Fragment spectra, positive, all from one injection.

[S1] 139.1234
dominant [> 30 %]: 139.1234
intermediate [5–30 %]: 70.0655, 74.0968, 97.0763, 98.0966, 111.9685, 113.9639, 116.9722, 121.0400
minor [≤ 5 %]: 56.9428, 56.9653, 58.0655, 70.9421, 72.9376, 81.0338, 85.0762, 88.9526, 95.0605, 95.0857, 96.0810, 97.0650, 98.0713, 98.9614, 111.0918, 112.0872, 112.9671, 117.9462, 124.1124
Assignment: Tentative composition C8H15N2+. This spectrum alone may not be enough to confirm it. Retention 3.3 min.

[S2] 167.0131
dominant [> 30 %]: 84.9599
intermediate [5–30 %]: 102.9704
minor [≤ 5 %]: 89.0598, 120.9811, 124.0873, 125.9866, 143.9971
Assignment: Reads as inorganic or metal-containing ion. Confidence 0.80. Retention 3.3 min.

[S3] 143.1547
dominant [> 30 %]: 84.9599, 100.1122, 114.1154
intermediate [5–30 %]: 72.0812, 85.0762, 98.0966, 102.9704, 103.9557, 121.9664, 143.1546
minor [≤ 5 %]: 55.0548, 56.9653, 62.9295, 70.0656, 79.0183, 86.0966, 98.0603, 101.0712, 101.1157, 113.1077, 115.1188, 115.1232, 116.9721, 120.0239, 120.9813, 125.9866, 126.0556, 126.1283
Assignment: Ion C8H19N2+, likely [M+H]+ of C8H18N2; structure open. Confidence 0.75. Retention 3.4 min.
Peaks: 72.0812 C4H10N+; 85.0762 C4H9N2+; 98.0966 C6H12N+; 100.1122 C6H14N+; 113.1077 C6H13N2+; 143.1546 C8H19N2+ (precursor)

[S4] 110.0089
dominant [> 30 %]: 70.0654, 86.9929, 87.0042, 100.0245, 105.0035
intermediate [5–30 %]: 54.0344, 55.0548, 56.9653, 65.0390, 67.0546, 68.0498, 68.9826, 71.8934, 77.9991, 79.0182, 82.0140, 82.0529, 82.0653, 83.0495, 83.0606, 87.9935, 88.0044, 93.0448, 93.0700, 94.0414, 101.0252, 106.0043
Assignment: Probably not a sample metabolite as such: magnesium adduct ion, MgC3H4NO2+. Confidence 0.78. Retention 3.4 min.

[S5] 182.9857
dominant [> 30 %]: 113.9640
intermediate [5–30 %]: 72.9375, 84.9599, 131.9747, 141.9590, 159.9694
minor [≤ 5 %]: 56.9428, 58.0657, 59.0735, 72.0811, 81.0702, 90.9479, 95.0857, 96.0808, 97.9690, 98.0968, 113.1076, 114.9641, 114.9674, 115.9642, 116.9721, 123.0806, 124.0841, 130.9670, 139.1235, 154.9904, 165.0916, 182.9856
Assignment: Reads as inorganic or metal-containing ion. Confidence 0.80. Retention 3.5 min.

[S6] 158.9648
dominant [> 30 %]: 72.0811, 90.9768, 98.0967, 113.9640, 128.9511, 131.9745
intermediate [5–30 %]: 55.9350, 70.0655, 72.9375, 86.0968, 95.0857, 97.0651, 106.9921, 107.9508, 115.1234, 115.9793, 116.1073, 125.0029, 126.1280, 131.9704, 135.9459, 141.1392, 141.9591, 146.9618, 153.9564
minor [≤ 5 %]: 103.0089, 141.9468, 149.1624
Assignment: Reads as inorganic or metal-containing ion. Confidence 0.80. Retention 3.5 min.

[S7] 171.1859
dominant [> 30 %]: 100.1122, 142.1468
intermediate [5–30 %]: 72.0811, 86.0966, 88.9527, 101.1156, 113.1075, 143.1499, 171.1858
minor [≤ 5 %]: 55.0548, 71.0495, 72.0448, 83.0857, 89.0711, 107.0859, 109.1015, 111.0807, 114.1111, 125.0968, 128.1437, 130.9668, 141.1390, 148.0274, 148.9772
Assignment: Ion C10H23N2+, likely [M+H]+ of C10H22N2; structure open. Confidence 0.89. Retention 3.5 min.
Peaks: 72.0811 C4H10N+; 86.0966 C5H12N+; 100.1122 C6H14N+; 113.1075 C6H13N2+; 128.1437 C8H18N+; 171.1858 C10H23N2+ (precursor)
Candidates for C10H22N2 [M+H]+, with the chance of each: N,N,N',N'-tetraethylethene-1,2-diamine, CCN(C=CN(CC)CC)CC: 0.17; none of these: 0.83

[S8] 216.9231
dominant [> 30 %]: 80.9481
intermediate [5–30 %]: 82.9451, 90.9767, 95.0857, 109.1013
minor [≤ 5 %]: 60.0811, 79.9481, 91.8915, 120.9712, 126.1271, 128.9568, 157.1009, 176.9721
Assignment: Probably not a sample metabolite as such: salt cluster ion, C2O2ClF3Na3+. Confidence 0.97. Retention 3.5 min.

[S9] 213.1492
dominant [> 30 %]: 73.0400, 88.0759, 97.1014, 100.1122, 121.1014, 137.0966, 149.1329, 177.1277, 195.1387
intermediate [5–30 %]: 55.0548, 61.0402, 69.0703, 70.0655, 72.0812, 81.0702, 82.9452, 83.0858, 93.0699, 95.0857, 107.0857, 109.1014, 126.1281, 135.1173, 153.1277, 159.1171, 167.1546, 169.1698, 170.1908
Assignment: Losses from the precursor: H2O to 195.1387, 2 H2O to 177.1277, 3 H2O to 159.1171, CH2O2 + H2O to 149.1329. Small ions: 167.1546 C10H19N2+, 153.1277 C10H17O+, 149.1329 C11H17+, 137.0966 C9H13O+, 135.1173 C10H15+, 121.1014 C9H13+, 109.1014 C8H13+, 107.0857 C8H11+, 97.1014 C7H13+, 95.0857 C7H11+, 93.0699 C7H9+, 83.0858 C6H11+, 81.0702 C6H9+, 69.0703 C5H9+, 55.0548 C4H7+. Formula: undetermined. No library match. Retention 3.6 min.

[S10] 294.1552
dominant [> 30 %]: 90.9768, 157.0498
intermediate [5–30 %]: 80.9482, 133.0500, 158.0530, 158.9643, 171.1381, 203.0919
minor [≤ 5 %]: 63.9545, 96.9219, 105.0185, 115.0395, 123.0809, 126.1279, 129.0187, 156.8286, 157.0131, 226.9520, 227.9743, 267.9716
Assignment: [M+NH4]+ of C12H20O7, probably Triethyl citrate, CCOC(=O)CC(O)(CC(=O)OCC)C(=O)OCC. Likely class: Carboxylic acids and derivatives. Confidence 0.89. Retention 3.6 min.
Peaks: 129.0187 C5H5O4+; 133.0500 C5H9O4+; 157.0498 C7H9O4+; 171.1381 C10H19O2+; 203.0919 C9H15O5+
Candidates for C12H20O7 [M+NH4]+, with the chance of each: Triethyl citrate, CCOC(=O)CC(O)(CC(=O)OCC)C(=O)OCC: 0.89; none of these: 0.11

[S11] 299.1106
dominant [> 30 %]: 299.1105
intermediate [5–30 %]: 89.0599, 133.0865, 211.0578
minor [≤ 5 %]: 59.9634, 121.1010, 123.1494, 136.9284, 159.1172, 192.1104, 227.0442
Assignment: Tentative composition C12H20NaO7+. Confidence 0.54. Retention 3.6 min.
Peaks: 89.0599 C4H9O2+; 121.1010 C9H13+; 133.0865 C6H13O3+; 211.0578 C8H12NaO5+; 299.1105 C12H20NaO7+ (precursor)
Candidates for C12H20O7 [M+Na]+, with the chance of each: CCCCCCCOC(=O)OC1OC(=O)C(O)C1O: 0.13; none of these: 0.87

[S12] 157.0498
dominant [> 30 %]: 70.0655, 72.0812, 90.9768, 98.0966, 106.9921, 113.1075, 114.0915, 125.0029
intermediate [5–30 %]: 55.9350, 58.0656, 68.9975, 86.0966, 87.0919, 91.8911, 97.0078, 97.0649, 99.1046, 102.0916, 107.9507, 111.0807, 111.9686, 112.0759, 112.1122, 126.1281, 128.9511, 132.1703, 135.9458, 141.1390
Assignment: Small ions: 97.0649 C6H9O+. Formula: undetermined. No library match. Retention 3.7 min.

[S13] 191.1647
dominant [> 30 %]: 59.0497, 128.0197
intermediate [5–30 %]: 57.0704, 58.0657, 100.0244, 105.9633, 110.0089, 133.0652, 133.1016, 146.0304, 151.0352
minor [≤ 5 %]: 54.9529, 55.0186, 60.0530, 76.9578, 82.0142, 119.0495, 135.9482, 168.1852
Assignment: Ion C10H23O3+, likely [M+H]+ of C10H22O3; structure open. Some main peaks are unassigned, so the spectrum may be mixed. Retention 3.7 min.

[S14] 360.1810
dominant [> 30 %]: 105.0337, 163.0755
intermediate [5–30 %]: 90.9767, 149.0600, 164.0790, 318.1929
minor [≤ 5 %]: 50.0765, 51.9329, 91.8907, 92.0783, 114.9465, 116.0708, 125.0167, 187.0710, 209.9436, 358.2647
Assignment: Ion C20H26NO5+, likely [M+NH4]+ of C20H22O5; structure open. Likely class: Benzene and substituted derivatives. A better scan would help confirm this. Confidence 0.84. Retention 3.7 min.
Peaks: 105.0337 C7H5O+; 149.0600 C9H9O2+; 163.0755 C10H11O2+
Candidates for C20H22O5 [M+NH4]+, with the chance of each: Di(propylene glycol) dibenzoate, CC(COCC(C)OC(=O)c1ccccc1)OC(=O)c1ccccc1: 0.25; 2-(2-benzoyloxypropoxy)propyl benzoate, CC(COC(=O)c1ccccc1)OCC(C)OC(=O)c1ccccc1: 0.11; 3-(3-benzoyloxypropoxy)propyl benzoate, O=C(OCCCOCCCOC(=O)c1ccccc1)c1ccccc1: 0.08; 2-(1-benzoyloxypropan-2-yloxy)propyl benzoate, CC(COC(=O)c1ccccc1)OC(C)COC(=O)c1ccccc1: 0.04; none of these: 0.52

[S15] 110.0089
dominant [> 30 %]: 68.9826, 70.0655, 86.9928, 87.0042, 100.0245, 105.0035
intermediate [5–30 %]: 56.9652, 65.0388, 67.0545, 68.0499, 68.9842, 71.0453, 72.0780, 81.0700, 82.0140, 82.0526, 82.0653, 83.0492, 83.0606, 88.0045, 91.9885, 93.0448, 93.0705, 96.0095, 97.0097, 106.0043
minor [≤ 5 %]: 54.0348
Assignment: Probably not a sample metabolite as such: magnesium adduct ion, MgC3H4NO2+. Confidence 0.96. Retention 3.7 min.

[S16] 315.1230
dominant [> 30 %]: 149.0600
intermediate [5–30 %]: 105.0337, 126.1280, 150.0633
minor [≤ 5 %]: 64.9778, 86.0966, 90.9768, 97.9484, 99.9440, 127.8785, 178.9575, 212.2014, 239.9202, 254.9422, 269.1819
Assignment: Tentative composition C18H19O5+. Another ion of the same compound would help confirm this. Confidence 0.63. Retention 3.7 min.
Peaks: 105.0337 C7H5O+; 149.0600 C9H9O2+

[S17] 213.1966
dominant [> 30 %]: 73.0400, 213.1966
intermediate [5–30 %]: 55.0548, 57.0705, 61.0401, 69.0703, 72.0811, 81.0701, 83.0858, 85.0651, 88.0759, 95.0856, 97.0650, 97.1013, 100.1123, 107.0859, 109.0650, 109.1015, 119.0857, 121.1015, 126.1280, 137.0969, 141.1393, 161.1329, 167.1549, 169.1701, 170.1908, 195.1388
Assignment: Ion C12H25N2O+, likely [M+H]+ of C12H24N2O; structure open. Confidence 0.82. Retention 3.7 min.
Peaks: 55.0548 C4H7+; 57.0705 C4H9+; 69.0703 C5H9+; 72.0811 C4H10N+; 73.0400 C2H5N2O+; 81.0701 C6H9+; 83.0858 C6H11+; 85.0651 C5H9O+; 88.0759 C4H10NO+; 95.0856 C7H11+; 97.0650 C6H9O+; 97.1013 C7H13+; 100.1123 C6H14N+; 107.0859 C8H11+; 109.0650 C7H9O+; 109.1015 C8H13+; 121.1015 C9H13+; 126.1280 C8H16N+; 141.1393 C8H17N2+; 167.1549 C10H19N2+; 169.1701 C10H21N2+; 170.1908 C11H24N+; 213.1966 C12H25N2O+ (precursor)

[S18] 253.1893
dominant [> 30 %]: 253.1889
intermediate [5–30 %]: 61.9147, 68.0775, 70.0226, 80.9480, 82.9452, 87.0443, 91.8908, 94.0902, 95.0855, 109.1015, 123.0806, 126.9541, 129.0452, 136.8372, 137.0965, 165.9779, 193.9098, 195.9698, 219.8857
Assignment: Composition C12H26N2NaO2+; not identified further. Another ion of the same compound would help confirm this. Retention 3.7 min.

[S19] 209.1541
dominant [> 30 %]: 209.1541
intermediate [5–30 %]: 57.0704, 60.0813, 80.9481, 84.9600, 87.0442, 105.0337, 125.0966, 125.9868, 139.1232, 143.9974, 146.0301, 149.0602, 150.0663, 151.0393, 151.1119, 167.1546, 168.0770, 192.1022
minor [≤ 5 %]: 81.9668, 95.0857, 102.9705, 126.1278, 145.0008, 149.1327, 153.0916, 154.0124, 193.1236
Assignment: Tentative composition C13H21O2+. A better scan would help confirm this. Retention 3.8 min.

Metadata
Mass spectrometer: Q Exactive
Study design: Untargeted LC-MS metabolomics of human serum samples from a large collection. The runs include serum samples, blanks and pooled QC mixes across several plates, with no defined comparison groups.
Run type: blank
Data set: U19 T1000 Serum Untargeted Metabolomics
Accession: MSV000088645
